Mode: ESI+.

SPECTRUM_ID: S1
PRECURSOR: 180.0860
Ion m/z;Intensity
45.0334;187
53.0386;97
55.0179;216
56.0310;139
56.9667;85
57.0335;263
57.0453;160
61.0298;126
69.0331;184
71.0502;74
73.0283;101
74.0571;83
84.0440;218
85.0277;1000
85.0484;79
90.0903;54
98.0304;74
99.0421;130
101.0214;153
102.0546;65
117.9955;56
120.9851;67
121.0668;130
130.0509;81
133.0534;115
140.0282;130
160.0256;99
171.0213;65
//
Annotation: C6H14NO5+; most likely C6H13NO5 as [M+H]+. No structure assigned. tR 1.4 min.
Fragment ions: 45.0334 C2H5O+; 53.0386 C4H5+; 55.0179 C3H3O+; 57.0335 C3H5O+; 69.0331 C4H5O+; 73.0283 C3H5O2+; 84.0440 C4H6NO+ (C2H8O4 lost); 85.0277 C4H5O2+ (C2H9NO3 lost); 90.0903 C4H12NO+ (C2H2O4 lost); 102.0546 C4H8NO2+ (C2H6O3 lost)

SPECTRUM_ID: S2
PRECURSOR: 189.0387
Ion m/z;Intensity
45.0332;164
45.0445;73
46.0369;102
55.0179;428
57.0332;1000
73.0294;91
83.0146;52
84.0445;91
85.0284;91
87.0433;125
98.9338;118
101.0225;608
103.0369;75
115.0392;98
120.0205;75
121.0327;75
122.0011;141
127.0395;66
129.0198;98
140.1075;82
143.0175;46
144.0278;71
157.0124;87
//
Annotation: C7H9O6+; most likely C7H8O6 as [M+H]+. No structure assigned. tR 1.5 min.
Fragment ions: 45.0332 C2H5O+; 55.0179 C3H3O+; 57.0332 C3H5O+; 85.0284 C4H5O2+; 87.0433 C4H7O2+; 101.0225 C4H5O3+ (C3H4O3 lost); 115.0392 C5H7O3+ (C2H2O3 lost); 127.0395 C6H7O3+ (CH2O3 lost); 157.0124 C6H5O5+ (CH4O lost)
Ranked candidates for C7H8O6 [M+H]+: COC(=O)C(O)C1OC(=O)C=C1O 8%; COC(=O)C1OC(=O)C(O)=C1OC (in silico) 6%; methyl 5-hydroxy-3,4-dioxooxane-2-carboxylate, COC(=O)C1OCC(O)C(=O)C1=O 5%; something else 81%

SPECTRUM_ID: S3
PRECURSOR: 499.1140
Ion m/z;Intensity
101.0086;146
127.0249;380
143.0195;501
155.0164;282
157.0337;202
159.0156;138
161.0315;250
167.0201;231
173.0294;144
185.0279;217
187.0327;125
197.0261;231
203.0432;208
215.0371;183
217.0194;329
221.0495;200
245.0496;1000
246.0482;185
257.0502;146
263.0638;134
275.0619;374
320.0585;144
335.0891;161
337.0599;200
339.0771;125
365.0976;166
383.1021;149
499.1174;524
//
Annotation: Formula candidates: C16H27N4O10S2+ 0.13. tR 1.5 min.

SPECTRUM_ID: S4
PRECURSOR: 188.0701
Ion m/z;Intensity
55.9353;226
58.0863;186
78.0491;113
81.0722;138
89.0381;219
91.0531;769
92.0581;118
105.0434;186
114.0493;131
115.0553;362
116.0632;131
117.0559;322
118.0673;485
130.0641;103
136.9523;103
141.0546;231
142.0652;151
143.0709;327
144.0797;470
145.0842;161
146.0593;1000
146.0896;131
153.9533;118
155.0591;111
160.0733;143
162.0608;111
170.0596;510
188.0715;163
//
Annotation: The ion is C11H10NO2+. tR 3.8 min.

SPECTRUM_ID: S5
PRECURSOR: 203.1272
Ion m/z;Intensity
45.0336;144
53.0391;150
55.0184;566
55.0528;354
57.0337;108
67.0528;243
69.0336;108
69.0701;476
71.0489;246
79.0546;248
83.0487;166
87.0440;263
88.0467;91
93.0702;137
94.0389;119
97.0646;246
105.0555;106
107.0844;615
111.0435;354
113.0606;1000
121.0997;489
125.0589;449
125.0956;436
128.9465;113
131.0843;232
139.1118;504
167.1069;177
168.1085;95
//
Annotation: The ion is C10H19O4+. tR 4.4 min.
Fragment ions: 45.0336 C2H5O+; 53.0391 C4H5+; 55.0184 C3H3O+; 57.0337 C3H5O+; 69.0336 C4H5O+; 69.0701 C5H9+; 71.0489 C4H7O+; 79.0546 C6H7+; 83.0487 C5H7O+; 87.0440 C4H7O2+; 93.0702 C7H9+; 97.0646 C6H9O+; 107.0844 C8H11+ (C2H8O4 lost); 111.0435 C6H7O2+ (C4H12O2 lost); 125.0589 C7H9O2+ (C3H10O2 lost); 125.0956 C8H13O+ (C2H6O3 lost); 131.0843 C10H11+ (H8O4 lost); 139.1118 C9H15O+ (CH2O2 + H2O lost); 167.1069 C10H15O2+ (2 H2O lost)

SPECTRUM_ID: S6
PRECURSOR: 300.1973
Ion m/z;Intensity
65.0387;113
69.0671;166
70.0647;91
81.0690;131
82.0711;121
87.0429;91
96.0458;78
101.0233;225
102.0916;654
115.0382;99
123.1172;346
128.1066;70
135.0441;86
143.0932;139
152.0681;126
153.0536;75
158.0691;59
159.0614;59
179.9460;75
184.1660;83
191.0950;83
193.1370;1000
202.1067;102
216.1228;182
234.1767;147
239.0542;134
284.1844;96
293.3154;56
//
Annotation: By mass alone: 123.1172 C9H15+, 102.0916 C5H12NO+, 87.0429 C4H7O2+, 81.0690 C6H9+, 70.0647 C4H8N+, 65.0387 C5H5+. tR 5.1 min.

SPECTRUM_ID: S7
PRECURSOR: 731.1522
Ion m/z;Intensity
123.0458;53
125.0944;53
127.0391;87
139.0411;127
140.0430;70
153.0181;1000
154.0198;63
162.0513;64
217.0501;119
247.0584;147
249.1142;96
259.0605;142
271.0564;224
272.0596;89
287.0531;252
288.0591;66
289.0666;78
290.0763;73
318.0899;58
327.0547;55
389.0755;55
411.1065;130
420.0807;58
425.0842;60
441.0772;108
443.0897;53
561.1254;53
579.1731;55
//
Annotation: By mass alone: 127.0391 C6H7O3+. Formula candidates: C32H31N2O18+ 0.14. tR 5.3 min.

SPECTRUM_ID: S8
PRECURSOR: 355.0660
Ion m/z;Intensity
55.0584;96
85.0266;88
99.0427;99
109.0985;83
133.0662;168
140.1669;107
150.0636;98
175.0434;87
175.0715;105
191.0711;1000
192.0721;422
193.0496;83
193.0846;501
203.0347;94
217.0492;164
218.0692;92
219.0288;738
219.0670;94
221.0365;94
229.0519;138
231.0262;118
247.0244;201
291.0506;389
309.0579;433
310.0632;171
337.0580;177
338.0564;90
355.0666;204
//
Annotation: Mass differences fit CH2O2 + H2O to 291.0506. tR 5.6 min.

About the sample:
Sample origin: Nepenthes x ventrata
Mass spectrometer: Bruker Daltonics maXis series
Study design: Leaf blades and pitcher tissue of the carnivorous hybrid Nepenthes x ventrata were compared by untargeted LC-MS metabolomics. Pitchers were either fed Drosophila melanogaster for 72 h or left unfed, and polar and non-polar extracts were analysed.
Extract: polar (methanol buffer)
Method: concentrated injection, positive mode
Material: leaf blade
Time: 72 h
Treatment: fed Drosophila melanogaster
Data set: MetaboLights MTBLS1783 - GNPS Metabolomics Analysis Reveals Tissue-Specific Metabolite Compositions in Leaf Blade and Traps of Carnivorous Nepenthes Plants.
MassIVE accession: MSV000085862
